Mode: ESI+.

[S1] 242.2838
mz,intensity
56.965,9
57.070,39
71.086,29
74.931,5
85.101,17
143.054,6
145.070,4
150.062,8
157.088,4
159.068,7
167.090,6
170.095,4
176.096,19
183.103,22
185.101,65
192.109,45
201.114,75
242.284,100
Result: Ion formula C16H36N+; adduct and structure open. Some main peaks are unassigned, so the spectrum may be mixed. Retention 277 s.

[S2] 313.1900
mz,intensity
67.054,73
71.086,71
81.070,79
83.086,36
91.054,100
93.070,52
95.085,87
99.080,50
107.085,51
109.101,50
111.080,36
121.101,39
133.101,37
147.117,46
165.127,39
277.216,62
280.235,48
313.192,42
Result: Formula candidates: C19H25N2O2+ 0.54. The first would be C19H24N2O2 as [M+H]+. Assuming C19H25N2O2+: main product ions: 165.127 C11H17O+, 147.117 C11H15+, 133.101 C10H13+, 121.101 C9H13+, 111.080 C7H11O+, 109.101 C8H13+, 107.085 C8H11+, 99.080 C6H11O+, 95.085 C7H11+, 93.070 C7H9+, 91.054 C7H7+, 83.086 C6H11+, 81.070 C6H9+, 71.086 C5H11+, 67.054 C5H7+. Retention 277 s.

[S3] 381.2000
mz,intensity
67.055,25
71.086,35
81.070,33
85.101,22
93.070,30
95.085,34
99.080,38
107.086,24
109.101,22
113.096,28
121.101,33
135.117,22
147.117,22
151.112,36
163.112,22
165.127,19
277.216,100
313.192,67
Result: Formula candidates: C19H29N2O6+ 0.24. By mass alone: 147.117 C11H15+, 135.117 C10H15+, 121.101 C9H13+, 109.101 C8H13+, 107.086 C8H11+, 95.085 C7H11+, 93.070 C7H9+, 85.101 C6H13+, 81.070 C6H9+, 71.086 C5H11+, 67.055 C5H7+. Retention 279 s.

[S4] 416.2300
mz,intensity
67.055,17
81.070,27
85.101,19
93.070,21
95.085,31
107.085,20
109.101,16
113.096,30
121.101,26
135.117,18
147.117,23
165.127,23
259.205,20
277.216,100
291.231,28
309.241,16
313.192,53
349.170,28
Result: By mass alone: 147.117 C11H15+, 135.117 C10H15+, 121.101 C9H13+, 109.101 C8H13+, 107.085 C8H11+, 95.085 C7H11+, 93.070 C7H9+, 85.101 C6H13+, 81.070 C6H9+, 67.055 C5H7+. Retention 279 s.

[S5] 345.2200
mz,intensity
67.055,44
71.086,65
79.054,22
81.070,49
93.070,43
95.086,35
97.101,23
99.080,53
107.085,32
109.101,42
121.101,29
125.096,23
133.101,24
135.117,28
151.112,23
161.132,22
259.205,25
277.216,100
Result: By mass alone: 161.132 C12H17+, 151.112 C10H15O+, 135.117 C10H15+, 133.101 C10H13+, 121.101 C9H13+, 109.101 C8H13+, 107.085 C8H11+, 97.101 C7H13+, 95.086 C7H11+, 93.070 C7H9+, 81.070 C6H9+, 79.054 C6H7+, 71.086 C5H11+, 67.055 C5H7+. Retention 280 s.

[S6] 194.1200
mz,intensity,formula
58.066,17,C3H8N+
89.060,9,
107.049,2,
111.968,2,
133.086,2,
135.044,54,C8H7O2+
136.048,2,
136.087,2,
194.117,100,C11H16NO2+ precursor
Result: Ion C11H16NO2+, likely [M+H]+ of C11H15NO2; structure open. Retention 280 s.
Possible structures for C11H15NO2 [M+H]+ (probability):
Butyl 4-aminobenzoate, CCCCOC(=O)c1ccc(N)cc1 20%
pentyl pyridine-4-carboxylate, CCCCCOC(=O)c1ccncc1 4%
something else 76%

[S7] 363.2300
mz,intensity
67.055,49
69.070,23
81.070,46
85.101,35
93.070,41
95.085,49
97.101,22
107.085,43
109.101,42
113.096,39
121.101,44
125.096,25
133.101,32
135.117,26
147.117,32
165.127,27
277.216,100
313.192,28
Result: Formula candidates: C25H31O2+ 0.85. Assuming C25H31O2+: fragments: 165.127 C11H17O+, 147.117 C11H15+, 135.117 C10H15+, 133.101 C10H13+, 125.096 C8H13O+, 121.101 C9H13+, 113.096 C7H13O+, 109.101 C8H13+, 107.085 C8H11+, 97.101 C7H13+, 95.085 C7H11+, 93.070 C7H9+, 85.101 C6H13+, 81.070 C6H9+, 69.070 C5H9+, 67.055 C5H7+. Retention 281 s.

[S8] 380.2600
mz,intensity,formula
67.054,23,C5H7+
81.070,23,C6H9+
85.101,23,C6H13+
95.086,27,C7H11+
107.085,22,C8H11+
109.101,22,C8H13+
113.096,28,C7H13O+
121.101,26,C9H13+
147.117,17,C11H15+
165.127,25,C11H17O+
203.128,18,
259.205,18,C18H27O+
277.216,100,C18H29O2+
295.226,20,
309.241,33,
313.192,31,
331.203,18,
345.220,31,C25H29O+
Result: Best ion formula, uncertain: C25H34NO2+. This scan alone may not settle the call. Retention 283 s.

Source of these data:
Source given for the study: environmental samples
Mass spectrometer: Q Exactive
Preparation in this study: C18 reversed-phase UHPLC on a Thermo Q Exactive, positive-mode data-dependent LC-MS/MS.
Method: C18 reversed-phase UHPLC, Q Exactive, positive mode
Data set: EMP 500 Metabolomics
